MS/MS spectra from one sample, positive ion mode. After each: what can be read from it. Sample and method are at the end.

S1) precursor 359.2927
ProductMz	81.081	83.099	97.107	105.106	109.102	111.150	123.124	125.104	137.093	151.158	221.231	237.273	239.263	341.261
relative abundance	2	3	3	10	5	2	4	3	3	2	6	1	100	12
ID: The ion is C24H39O2+. This scan alone may not settle the call. Much of the strong signal is not assigned to this ion. It comes off at 2357 s.

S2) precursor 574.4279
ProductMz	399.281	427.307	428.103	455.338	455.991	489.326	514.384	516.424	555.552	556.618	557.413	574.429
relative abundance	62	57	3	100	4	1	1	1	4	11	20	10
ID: Best ion formula, uncertain: C31H60NO8+. It comes off at 2335 s.

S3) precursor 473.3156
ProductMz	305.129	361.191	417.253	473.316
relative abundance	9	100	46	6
annotation	C17H22O3P+ (C12H24 lost)	C21H30O3P+ (C8H16 lost)	C25H38O3P+ (C4H8 lost)	C29H46O3P+ precursor
ID: Ion C29H46O3P+, likely [M+H]+ of C29H45O3P; structure open. (p = 0.70). It comes off at 2411 s.
Chance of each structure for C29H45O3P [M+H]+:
  0.30 CC(C)(C)c1ccc(OP(C)(=O)Oc2ccc(C(C)(C)C)cc2C(C)(C)C)c(C(C)(C)C)c1
  0.11 bis(2,4-ditert-butylphenyl) methyl phosphite, COP(Oc1ccc(C(C)(C)C)cc1C(C)(C)C)Oc1ccc(C(C)(C)C)cc1C(C)(C)C
  0.04 Cc1cc(C(C)(C)C)c(OP(O)Oc2ccc(C(C)(C)C)cc2C(C)(C)C)c(C(C)(C)C)c1
  0.03 Cc1cc(C(C)(C)C)cc(C(C)(C)C)c1OP(O)Oc1ccc(C(C)(C)C)cc1C(C)(C)C
  0.52 not listed

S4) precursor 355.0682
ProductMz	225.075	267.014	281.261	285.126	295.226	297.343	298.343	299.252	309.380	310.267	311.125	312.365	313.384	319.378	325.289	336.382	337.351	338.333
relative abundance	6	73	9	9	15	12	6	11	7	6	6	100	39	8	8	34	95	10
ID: Likely siloxane background ion. This scan alone may not settle the call. (p = 0.93). It comes off at 2374 s.

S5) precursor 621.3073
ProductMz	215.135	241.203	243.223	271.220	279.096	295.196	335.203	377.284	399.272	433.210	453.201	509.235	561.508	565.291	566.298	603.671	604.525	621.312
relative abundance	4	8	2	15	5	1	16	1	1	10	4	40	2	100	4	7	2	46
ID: The ion is C33H51O7P2+. This scan alone may not settle the call. It comes off at 2558 s.

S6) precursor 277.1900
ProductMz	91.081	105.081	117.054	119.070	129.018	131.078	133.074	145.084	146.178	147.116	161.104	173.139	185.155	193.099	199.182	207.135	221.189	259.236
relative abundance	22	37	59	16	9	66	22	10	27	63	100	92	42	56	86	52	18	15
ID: Small ions: 147.116 C11H15+. It comes off at 2386 s.

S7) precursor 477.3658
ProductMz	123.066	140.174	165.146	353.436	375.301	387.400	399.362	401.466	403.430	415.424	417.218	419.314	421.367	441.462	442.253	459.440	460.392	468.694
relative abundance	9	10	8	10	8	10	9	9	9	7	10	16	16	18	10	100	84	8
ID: Best ion formula, uncertain: C28H49N2O4+. This scan alone may not settle the call. Much of the strong signal is not assigned to this ion. It comes off at 2502 s.

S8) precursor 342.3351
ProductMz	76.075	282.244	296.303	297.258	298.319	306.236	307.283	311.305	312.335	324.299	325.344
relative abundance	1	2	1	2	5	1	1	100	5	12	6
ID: Best ion formula, uncertain: C21H44NO2+. Much of the strong signal is not assigned to this ion. It comes off at 2501 s.

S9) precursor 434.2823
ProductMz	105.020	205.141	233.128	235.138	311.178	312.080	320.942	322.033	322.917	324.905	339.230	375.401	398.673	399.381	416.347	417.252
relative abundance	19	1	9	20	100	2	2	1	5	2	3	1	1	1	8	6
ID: Candidate ion formulas, none certain: C24H40N3O2S+, score 0.17. It comes off at 2426 s.

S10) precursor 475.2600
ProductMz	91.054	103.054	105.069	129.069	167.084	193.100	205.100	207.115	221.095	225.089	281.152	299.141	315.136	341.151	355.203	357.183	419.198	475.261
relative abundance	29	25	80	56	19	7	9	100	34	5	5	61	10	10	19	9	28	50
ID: Mass differences fit C4H8 to 419.198. Candidate ion formulas, none certain: C34H35O2+, score 0.61. Assuming C34H35O2+: main product ions: 419.198 C30H27O2+, 357.183 C25H25O2+, 355.203 C26H27O+, 341.151 C24H21O2+, 315.136 C22H19O2+, 299.141 C22H19O+, 281.152 C19H21O2+, 225.089 C15H13O2+, 221.095 C16H13O+, 207.115 C16H15+, 205.100 C16H13+, 193.100 C15H13+, 167.084 C13H11+, 129.069 C10H9+, 105.069 C8H9+, 103.054 C8H7+, 91.054 C7H7+. It comes off at 2616 s.

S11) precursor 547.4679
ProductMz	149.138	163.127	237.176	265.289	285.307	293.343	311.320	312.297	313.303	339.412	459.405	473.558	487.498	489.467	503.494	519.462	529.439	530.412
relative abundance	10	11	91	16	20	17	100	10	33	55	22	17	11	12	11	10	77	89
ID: The ion is C35H63O4+. This scan alone may not settle the call. Much of the strong signal is not assigned to this ion. It comes off at 2568 s.

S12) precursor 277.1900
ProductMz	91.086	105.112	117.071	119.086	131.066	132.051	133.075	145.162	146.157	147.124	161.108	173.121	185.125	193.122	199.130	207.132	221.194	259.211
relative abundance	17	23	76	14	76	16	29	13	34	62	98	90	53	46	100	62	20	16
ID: Small ions: 133.075 C8H9N2+, 91.086 C3H11N2O+. It comes off at 2451 s.

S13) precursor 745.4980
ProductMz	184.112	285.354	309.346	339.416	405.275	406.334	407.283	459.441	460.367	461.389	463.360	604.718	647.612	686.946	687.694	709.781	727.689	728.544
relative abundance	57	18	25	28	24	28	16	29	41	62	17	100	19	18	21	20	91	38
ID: Best ion formula, uncertain: C40H74O10P+. Another ion of the same compound would help confirm this. It comes off at 2609 s.

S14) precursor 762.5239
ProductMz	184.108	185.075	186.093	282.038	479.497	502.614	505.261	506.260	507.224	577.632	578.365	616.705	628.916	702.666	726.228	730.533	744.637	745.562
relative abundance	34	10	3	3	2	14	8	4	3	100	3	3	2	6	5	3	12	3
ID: Best ion formula, uncertain: C40H77NO10P+. This scan alone may not settle the call. Much of the strong signal is not assigned to this ion. It comes off at 2629 s.

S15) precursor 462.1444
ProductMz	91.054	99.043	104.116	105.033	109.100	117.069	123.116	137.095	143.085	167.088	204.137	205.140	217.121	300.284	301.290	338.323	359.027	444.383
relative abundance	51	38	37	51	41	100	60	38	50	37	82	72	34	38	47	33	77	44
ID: Small ions: 143.085 C11H11+, 123.116 C9H15+, 117.069 C9H9+, 109.100 C8H13+, 91.054 C7H7+. It comes off at 2386 s.

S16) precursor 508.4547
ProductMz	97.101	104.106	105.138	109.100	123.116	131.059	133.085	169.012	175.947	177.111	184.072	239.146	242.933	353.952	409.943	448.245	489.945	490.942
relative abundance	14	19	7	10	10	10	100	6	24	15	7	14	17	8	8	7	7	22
annotation	C7H13+	-	-	C8H13+	C9H15+	-	-	-	-	-	-	C10H23O6+	-	-	-	-	-	-
ID: Best ion formula, uncertain: C28H62NO6+. (p = 0.51). It comes off at 2374 s.
Chance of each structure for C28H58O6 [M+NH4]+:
  0.34 2-[2-[2-[2-(2-octadecoxyethoxy)ethoxy]ethoxy]ethoxy]ethanol, CCCCCCCCCCCCCCCCCCOCCOCCOCCOCCOCCO
  0.66 not listed

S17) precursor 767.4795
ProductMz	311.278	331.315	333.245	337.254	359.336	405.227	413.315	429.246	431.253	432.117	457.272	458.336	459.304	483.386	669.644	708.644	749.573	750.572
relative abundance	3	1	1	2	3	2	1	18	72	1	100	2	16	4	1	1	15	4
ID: Best ion formula, uncertain: C40H73NaO10P+. This scan alone may not settle the call. It comes off at 2520 s.

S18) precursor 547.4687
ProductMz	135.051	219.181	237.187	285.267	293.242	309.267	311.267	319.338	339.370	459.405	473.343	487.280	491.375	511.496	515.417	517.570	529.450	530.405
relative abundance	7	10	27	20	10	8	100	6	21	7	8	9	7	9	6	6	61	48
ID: The ion is C35H63O4+. This scan alone may not settle the call. Much of the strong signal is not assigned to this ion. It comes off at 2506 s.

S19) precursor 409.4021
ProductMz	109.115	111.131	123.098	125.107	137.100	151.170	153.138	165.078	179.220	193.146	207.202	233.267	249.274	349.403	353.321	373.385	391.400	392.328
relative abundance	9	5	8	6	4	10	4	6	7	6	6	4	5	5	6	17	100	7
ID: The ion is C27H53O2+. This scan alone may not settle the call. Much of the strong signal is not assigned to this ion. It comes off at 2388 s.

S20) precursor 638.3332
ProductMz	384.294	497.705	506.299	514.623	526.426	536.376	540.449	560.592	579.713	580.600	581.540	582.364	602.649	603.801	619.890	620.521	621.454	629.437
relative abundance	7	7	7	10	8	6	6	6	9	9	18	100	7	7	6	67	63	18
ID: Best ion formula, uncertain: C33H54NO7P2+. Another ion of the same compound would help confirm this. Much of the strong signal is not assigned to this ion. It comes off at 2505 s.

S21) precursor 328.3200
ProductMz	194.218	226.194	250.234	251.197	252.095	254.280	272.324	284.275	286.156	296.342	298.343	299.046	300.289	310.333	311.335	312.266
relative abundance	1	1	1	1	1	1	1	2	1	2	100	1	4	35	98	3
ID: Best ion formula, uncertain: C20H42NO2+. Much of the strong signal is not assigned to this ion. It comes off at 2329 s.

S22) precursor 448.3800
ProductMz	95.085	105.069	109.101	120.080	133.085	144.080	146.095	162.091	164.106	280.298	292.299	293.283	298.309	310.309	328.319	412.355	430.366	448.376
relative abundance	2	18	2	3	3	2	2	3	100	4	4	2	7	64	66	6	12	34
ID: Small ions: 105.069 C8H9+. Candidate ion formulas, none certain: C25H54NO3S+, score 0.21. It comes off at 2457 s.

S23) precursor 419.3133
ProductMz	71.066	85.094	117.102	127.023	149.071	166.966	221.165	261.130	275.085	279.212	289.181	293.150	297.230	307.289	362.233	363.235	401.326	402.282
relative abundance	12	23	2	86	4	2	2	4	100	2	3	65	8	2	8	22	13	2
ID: The ion is C26H43O4+. This scan alone may not settle the call. Much of the strong signal is not assigned to this ion. It comes off at 2466 s.

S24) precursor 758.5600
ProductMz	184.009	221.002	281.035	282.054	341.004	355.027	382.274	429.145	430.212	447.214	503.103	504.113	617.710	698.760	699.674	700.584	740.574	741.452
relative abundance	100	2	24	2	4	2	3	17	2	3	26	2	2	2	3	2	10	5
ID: Best ion formula, uncertain: C42H81NO8P+. This scan alone may not settle the call. It comes off at 2318 s.

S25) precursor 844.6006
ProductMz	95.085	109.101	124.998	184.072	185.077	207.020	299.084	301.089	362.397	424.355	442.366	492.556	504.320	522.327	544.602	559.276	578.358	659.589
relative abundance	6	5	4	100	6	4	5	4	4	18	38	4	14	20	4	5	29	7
annotation	C7H11+	C8H13+	-	C5H15NO4P+	-	-	-	-	-	-	C29H48NO2+	-	-	-	-	-	-	-
ID: A weak lead: PC 38:3;O2, C46H86NO10P, [M+H]+. This scan alone may not settle the call. (p = 0.54). It comes off at 2350 s.

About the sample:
Source: Homo sapiens
MS platform: LTQ Orbitrap Velos
Study design: Lipidomics of primary human airway epithelial cells infected with recombinant icMERS-CoV or mock-treated, sampled over a 0 to 48 h time course. The design compares infected with time-matched mock cells to define the host lipid response.
Treatment: icMERS-CoV infection
Method: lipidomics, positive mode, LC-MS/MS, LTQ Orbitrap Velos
Material: primary human airway epithelial cells
Extract: MPLEx chloroform/methanol, lipid phase
Time: 48 h
Study: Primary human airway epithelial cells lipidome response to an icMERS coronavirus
